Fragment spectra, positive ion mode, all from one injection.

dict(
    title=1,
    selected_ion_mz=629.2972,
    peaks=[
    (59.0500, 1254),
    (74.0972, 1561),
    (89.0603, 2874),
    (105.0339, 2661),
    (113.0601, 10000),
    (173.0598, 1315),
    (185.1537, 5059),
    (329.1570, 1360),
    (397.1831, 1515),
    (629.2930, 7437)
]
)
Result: By mass alone: 89.0603 C4H9O2+, 74.0972 C4H12N+, 59.0500 C3H7O+. Commonly read as 89.0603 (polyethylene glycol unit), though other structures fit. Retention 874 s.

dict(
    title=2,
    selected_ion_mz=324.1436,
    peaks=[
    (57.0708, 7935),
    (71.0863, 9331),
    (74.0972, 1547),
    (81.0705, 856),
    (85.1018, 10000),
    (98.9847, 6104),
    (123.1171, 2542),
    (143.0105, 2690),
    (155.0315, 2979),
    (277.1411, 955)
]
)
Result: By mass alone: 123.1171 C9H15+, 85.1018 C6H13+, 81.0705 C6H9+, 74.0972 C4H12N+, 71.0863 C5H11+, 57.0708 C4H9+. Retention 880 s.

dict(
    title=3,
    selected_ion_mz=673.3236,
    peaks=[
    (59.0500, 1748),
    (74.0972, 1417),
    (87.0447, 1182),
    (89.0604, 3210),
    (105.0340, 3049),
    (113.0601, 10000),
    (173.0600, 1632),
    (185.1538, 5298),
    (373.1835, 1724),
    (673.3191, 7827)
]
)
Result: By mass alone: 89.0604 C4H9O2+, 87.0447 C4H7O2+, 74.0972 C4H12N+, 59.0500 C3H7O+. Commonly read as 89.0604 (polyethylene glycol unit), though other structures fit. Retention 876 s.

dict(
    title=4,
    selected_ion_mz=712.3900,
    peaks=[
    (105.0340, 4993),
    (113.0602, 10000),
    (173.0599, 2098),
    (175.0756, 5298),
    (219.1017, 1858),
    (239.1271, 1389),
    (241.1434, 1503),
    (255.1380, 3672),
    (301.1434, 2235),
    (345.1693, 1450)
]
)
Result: By mass alone: 113.0602 C6H9O2+. Retention 873 s.

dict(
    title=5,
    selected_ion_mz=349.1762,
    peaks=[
    (57.0707, 710, "C4H9+"),
    (74.0972, 1060),
    (81.0706, 536, "C6H9+"),
    (89.0604, 1136, "C4H9O2+"),
    (90.0556, 1249),
    (113.0601, 3501, "C6H9O2+"),
    (120.9666, 915),
    (269.2087, 10000, "C14H30NaO3+ (loss of HPO3)"),
    (270.2122, 1686),
    (349.1778, 8550, "C14H31NaO6P+ precursor")
]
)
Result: Tentatively 2-(2-decoxyethoxy)ethyl dihydrogen phosphate, CCCCCCCCCCOCCOCCOP(=O)(O)O or a related isomer (C14H31O6P, [M+Na]+). Another ion of the same compound would help confirm this. Retention 876 s.

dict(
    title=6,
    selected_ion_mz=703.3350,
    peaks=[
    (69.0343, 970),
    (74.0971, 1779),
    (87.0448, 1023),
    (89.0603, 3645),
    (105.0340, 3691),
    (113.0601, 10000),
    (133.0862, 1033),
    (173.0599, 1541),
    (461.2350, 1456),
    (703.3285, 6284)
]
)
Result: By mass alone: 89.0603 C4H9O2+, 87.0448 C4H7O2+, 74.0971 C4H12N+, 69.0343 C4H5O+. Commonly read as 89.0603 (polyethylene glycol unit), though other structures fit. Retention 879 s.

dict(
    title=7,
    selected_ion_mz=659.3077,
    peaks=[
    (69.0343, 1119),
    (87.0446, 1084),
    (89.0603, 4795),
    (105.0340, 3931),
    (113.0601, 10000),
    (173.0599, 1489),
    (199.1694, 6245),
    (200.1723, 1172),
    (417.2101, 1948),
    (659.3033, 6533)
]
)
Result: By mass alone: 89.0603 C4H9O2+, 87.0446 C4H7O2+, 69.0343 C4H5O+. Commonly read as 89.0603 (polyethylene glycol unit), though other structures fit. Retention 890 s.

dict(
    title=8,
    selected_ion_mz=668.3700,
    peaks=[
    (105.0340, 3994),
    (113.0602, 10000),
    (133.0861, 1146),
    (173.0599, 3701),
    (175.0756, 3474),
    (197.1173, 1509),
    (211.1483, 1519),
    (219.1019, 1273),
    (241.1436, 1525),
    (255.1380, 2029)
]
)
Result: By mass alone: 113.0602 C6H9O2+. Retention 874 s.

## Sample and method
Species: Theonella swinhoei
Mass spectrometer: Q Exactive
Study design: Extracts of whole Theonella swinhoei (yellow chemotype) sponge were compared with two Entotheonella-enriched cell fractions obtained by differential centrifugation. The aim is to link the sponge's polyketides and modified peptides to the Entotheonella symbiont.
Run details: strain: yellow chemotype
Title: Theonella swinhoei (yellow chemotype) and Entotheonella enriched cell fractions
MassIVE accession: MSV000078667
